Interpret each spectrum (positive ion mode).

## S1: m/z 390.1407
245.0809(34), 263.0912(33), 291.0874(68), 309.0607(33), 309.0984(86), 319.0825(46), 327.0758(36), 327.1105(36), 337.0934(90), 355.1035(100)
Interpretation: Ion C16H24NO10+, likely [M+NH4]+ of C16H20O10; structure open. RT 45 s.

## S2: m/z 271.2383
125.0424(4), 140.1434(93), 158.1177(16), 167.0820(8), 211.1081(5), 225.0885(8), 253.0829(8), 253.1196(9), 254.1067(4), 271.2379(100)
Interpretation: Small ions: 158.1177 C8H16NO2+, 140.1434 C9H18N+. Tentative formulas, best first: C15H31N2O2+, score 0.16. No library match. RT 55 s.

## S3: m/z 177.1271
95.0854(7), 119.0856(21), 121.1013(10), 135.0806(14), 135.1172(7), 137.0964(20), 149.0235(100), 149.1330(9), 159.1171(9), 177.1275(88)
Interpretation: Ion formula C12H17O+; adduct and structure open. RT 558 s.

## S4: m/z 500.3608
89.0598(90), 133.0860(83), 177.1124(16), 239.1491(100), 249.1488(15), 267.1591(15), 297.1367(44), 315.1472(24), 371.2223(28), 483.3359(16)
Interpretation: Small ions: 133.0860 C6H13O3+, 89.0598 C4H9O2+. Often a marker: 133.0860 (polyethylene glycol unit), 89.0598 (polyethylene glycol unit); isomers are possible. No confident formula. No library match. RT 575 s.

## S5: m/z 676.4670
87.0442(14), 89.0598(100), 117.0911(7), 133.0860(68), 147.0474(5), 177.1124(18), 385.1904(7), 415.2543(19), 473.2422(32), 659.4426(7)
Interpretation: Small ions: 133.0860 C6H13O3+, 117.0911 C6H13O2+, 89.0598 C4H9O2+, 87.0442 C4H7O2+. Often a marker: 133.0860 (polyethylene glycol unit), 89.0598 (polyethylene glycol unit); isomers are possible. No confident formula. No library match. RT 575 s.

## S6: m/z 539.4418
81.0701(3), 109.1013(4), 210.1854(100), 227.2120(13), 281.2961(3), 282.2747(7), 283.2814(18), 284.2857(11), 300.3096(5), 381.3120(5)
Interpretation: Tentative composition C31H59N2O5+. Confidence 0.57. RT 678 s.
Peak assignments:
210.1854 C13H24NO+
227.2120 C13H27N2O+
381.3120 C22H41N2O3+

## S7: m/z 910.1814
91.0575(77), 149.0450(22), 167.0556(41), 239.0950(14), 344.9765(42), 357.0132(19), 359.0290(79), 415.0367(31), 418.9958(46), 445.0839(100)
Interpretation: Small ions: 149.0450 C5H9O5+. No confident formula. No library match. RT 712 s.

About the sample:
Source given for the study: environmental samples
Instrument: Q Exactive
Study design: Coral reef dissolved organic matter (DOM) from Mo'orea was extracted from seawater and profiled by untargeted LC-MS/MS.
Setting: coral reef, Mo'orea
Material: seawater DOM (PPL extract)
Method: Q Exactive LC-MS/MS, PPL extract
Project: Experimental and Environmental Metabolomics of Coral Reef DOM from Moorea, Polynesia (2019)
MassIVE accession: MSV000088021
